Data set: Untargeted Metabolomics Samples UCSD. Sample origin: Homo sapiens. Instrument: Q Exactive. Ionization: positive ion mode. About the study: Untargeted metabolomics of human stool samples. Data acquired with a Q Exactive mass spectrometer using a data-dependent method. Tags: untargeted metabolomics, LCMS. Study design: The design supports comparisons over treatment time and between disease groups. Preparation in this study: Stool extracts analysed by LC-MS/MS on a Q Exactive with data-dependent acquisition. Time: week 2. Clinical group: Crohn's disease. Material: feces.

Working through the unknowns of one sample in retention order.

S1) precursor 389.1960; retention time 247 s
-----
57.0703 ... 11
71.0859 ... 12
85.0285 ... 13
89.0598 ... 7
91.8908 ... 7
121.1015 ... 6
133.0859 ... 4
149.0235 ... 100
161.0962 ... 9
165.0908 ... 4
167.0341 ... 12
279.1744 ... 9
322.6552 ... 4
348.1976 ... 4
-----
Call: Composition C22H29O6+; not identified further. A better scan would help confirm this. Confidence 0.96.
Peaks: 279.1744 C20H23O+; 167.0341 C8H7O4+; 165.0908 C10H13O2+; 161.0962 C11H13O+; 149.0235 C8H5O3+; 121.1015 C9H13+; 85.0285 C4H5O2+; 71.0859 C5H11+; 57.0703 C4H9+

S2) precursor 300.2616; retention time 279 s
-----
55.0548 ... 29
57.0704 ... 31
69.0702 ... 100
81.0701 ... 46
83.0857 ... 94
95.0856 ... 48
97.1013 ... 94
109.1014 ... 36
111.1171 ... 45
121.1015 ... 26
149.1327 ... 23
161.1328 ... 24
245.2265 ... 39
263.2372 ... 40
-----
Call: By mass alone: 97.1013 C7H13+, 95.0856 C7H11+, 83.0857 C6H11+, 81.0701 C6H9+, 69.0702 C5H9+, 57.0704 C4H9+, 55.0548 C4H7+. Formula: undetermined. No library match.

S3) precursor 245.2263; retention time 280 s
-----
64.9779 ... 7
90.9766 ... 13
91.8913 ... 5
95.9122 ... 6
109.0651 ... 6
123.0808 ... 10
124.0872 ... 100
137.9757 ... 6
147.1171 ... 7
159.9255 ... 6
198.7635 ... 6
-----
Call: Ion formula probably C18H29+. Another ion of the same compound would help confirm this. Some main peaks are unassigned, so the spectrum may be mixed.

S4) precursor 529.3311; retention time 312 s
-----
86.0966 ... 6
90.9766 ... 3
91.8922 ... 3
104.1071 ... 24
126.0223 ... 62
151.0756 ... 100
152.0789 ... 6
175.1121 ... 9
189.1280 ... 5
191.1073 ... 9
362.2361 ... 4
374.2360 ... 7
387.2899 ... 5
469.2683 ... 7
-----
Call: Ion formula probably C27H49N2O6S+. Another ion of the same compound would help confirm this. Confidence 0.80.
Peaks: 387.2899 C25H39O3+; 374.2360 C19H36NO4S+; 191.1073 C12H15O2+; 189.1280 C13H17O+; 175.1121 C12H15O+; 151.0756 C9H11O2+; 126.0223 C2H8NO3S+; 104.1071 C5H14NO+; 86.0966 C5H12N+

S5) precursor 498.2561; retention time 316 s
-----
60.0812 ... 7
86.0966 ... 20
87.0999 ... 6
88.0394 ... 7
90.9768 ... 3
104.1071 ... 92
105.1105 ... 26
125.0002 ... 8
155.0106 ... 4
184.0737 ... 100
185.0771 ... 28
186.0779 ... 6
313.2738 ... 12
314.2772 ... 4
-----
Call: By mass alone: 104.1071 C5H14NO+, 88.0394 C3H6NO2+, 86.0966 C5H12N+, 60.0812 C3H10N+. Possible markers: 104.1071 (choline). Formula: undetermined. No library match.

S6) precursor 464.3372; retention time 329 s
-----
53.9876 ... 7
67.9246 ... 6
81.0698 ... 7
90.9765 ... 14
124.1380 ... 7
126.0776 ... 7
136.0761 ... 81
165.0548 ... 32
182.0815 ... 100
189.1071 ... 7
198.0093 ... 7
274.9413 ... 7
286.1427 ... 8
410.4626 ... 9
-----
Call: Ion C27H46NO5+, likely [M+H]+ of C27H45NO5; structure open. A better scan would help confirm this. Confidence 0.92.
Peaks: 182.0815 C9H12NO3+; 165.0548 C9H9O3+; 136.0761 C8H10NO+; 81.0698 C6H9+

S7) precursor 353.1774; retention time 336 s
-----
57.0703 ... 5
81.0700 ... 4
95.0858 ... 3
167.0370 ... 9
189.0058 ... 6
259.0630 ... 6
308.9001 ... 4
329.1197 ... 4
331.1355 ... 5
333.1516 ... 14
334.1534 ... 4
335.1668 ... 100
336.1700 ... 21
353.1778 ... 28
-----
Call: Neutral losses: H2O to 335.1668. Candidate ion formulas, none certain: C20H22FN4O+, score 0.70. The first would be C20H21FN4O as [M+H]+. Assuming C20H22FN4O+: main product ions: 335.1668 C20H20FN4+, 167.0370 C6H4FN4O+, 57.0703 C4H9+. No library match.

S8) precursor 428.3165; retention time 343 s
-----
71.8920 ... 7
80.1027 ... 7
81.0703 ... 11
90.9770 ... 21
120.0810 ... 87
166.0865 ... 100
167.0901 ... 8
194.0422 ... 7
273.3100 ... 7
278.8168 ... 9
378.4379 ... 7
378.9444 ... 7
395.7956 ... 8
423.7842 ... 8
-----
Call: Ion formula probably C27H42NO3+. Another ion of the same compound would help confirm this. Confidence 0.74.
Peaks: 166.0865 C9H12NO2+; 120.0810 C8H10N+; 81.0703 C6H9+
